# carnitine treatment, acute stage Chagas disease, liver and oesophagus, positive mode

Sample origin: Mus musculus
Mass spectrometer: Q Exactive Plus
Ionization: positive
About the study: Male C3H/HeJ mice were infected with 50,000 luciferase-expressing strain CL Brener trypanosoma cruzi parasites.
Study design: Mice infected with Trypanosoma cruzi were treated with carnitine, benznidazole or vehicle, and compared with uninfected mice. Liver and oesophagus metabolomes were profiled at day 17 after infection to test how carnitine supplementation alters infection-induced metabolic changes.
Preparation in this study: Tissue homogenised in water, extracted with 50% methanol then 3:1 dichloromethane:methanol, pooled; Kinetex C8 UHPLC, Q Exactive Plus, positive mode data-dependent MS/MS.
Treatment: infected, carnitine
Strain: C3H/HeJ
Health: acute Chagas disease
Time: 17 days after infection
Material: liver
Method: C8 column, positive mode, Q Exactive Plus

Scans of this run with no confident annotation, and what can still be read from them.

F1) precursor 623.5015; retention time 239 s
57.071 67 C4H9+
67.055 77 C5H7+
71.086 45 C5H11+
79.055 60 C6H7+
81.070 64 C6H9+
91.055 100 C7H7+
93.070 41 C7H9+
95.086 62 C7H11+
105.070 42 C8H9+
623.502 90 C41H67O4+ precursor
Tentative composition C41H67O4+.

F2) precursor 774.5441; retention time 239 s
60.081 6 C3H10N+
67.055 5 C5H7+
79.055 4 C6H7+
81.070 5 C6H9+
86.097 27 C5H12N+
91.055 6 C7H7+
125.000 18 C2H6O4P+
184.073 100 C5H15NO4P+
185.077 9
385.273 10
Tentative composition C45H77NO7P+. This scan alone may not settle the call. Estimated probability 0.80.

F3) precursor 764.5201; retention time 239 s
57.071 40 C4H9+
67.055 45 C5H7+
71.086 26 C5H11+
79.055 32 C6H7+
81.070 34 C6H9+
91.055 56 C7H7+
95.086 32 C7H11+
105.070 24 C8H9+
623.502 100
624.506 42
The ion is C43H75NO8P+. Estimated probability 1.00.

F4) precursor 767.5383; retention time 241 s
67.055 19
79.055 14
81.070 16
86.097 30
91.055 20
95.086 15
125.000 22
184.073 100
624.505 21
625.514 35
The ion is C43H77NO8P+. What was isolated is the M+1 isotope of that ion. Estimated probability 0.95.

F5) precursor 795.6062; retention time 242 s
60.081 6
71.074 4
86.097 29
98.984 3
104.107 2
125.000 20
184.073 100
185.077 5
Tentatively the lipid PC O-38:5 (C46H84NO7P, [M+H]+). What was isolated is the M+1 isotope of that ion. Estimated probability 0.68.

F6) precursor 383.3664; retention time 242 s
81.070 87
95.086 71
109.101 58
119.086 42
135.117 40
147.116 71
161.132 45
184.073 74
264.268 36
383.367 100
Low-mass fragments fit 161.132 C12H17+, 147.116 C11H15+, 135.117 C10H15+, 119.086 C9H11+, 109.101 C8H13+, 95.086 C7H11+, 81.070 C6H9+.

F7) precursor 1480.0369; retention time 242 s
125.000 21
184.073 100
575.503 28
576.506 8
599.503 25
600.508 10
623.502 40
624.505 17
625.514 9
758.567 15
The ion is C82H149N2O16P2+. This ion alone may not settle the call. Some main peaks are unassigned, so the spectrum may be mixed.

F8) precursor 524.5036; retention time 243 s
57.071 7 C4H9+
81.070 8 C6H9+
82.066 27 C5H8N+
88.040 8 C3H6NO2+
184.074 7
250.252 100 C17H32N+
251.256 8
341.304 20
506.490 10
522.596 19
Ion C33H66NO3+, likely [M+H]+ of C33H65NO3; structure open. This scan alone may not settle the call. Estimated probability 0.78.

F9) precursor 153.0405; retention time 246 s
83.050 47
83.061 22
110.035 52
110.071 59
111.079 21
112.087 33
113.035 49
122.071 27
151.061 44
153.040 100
Tentative composition C5H5N4O2+. This scan alone may not settle the call.

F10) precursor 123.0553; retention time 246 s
54.035 1 C3H4N+ (C3H3NO lost)
80.050 15 C5H6N+ (HNCO lost)
81.045 7 C4H5N2+ (C2H2O lost)
82.053 8
83.061 8
96.045 6 C5H6NO+ (HCN lost)
105.070 2
106.029 2 C6H4NO+ (NH3 lost)
107.061 2
123.055 100 C6H7N2O+ precursor
[M+H]+ of C6H6N2O, probably Nicotinamide, NC(=O)c1cccnc1. Estimated probability 0.85.
Structure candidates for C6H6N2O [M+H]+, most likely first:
85% Nicotinamide, NC(=O)c1cccnc1
15% other

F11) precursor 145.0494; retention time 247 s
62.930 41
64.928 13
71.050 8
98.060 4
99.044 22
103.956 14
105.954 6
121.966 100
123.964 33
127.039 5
The ion is C6H9O4+. Some main peaks are unassigned, so the spectrum may be mixed.

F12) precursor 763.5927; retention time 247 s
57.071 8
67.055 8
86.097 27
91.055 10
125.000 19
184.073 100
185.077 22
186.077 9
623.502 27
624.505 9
Low-mass fragments fit 91.055 C7H7+, 86.097 C5H12N+, 67.055 C5H7+, 57.071 C4H9+.

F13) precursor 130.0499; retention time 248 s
56.050 3
69.070 4
82.066 3
84.045 100 C4H6NO+ (CH2O2 lost)
84.081 6
85.048 5
86.097 75
128.042 2
128.071 3
130.050 16 C5H8NO3+ precursor
Likely Pyroglutamic acid, O=C1CCC(C(=O)O)N1 or a close isomer (C5H7NO3, [M+H]+). Estimated probability 0.77.
Structure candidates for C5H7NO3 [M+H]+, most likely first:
41% Pyroglutamic acid, O=C1CCC(C(=O)O)N1
3% 4-hydroxy-2,3-dihydro-1H-pyrrole-2-carboxylic acid, O=C(O)C1CC(O)=CN1
56% other

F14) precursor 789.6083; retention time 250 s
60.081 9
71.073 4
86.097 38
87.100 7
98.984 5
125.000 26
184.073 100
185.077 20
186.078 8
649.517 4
Low-mass fragments fit 86.097 C5H12N+, 60.081 C3H10N+.

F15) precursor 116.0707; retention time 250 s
55.055 5 C4H7+ (CH3NO2 lost)
70.066 100 C4H8N+ (CH2O2 lost)
71.069 5
72.081 51 C4H10N+ (CO2 lost)
114.066 9
114.091 5
116.071 20 C5H10NO2+ precursor
Tentatively Proline, O=C(O)C1CCCN1 (C5H9NO2, [M+H]+). Estimated probability 0.68.
Structure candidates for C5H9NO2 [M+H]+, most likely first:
68% Proline, O=C(O)C1CCCN1
4% 2-imino-3-methylbutanoic acid, CC(C)C(=N)C(=O)O
3% 2-(prop-1-enylamino)acetic acid, CC=CNCC(=O)O
25% other
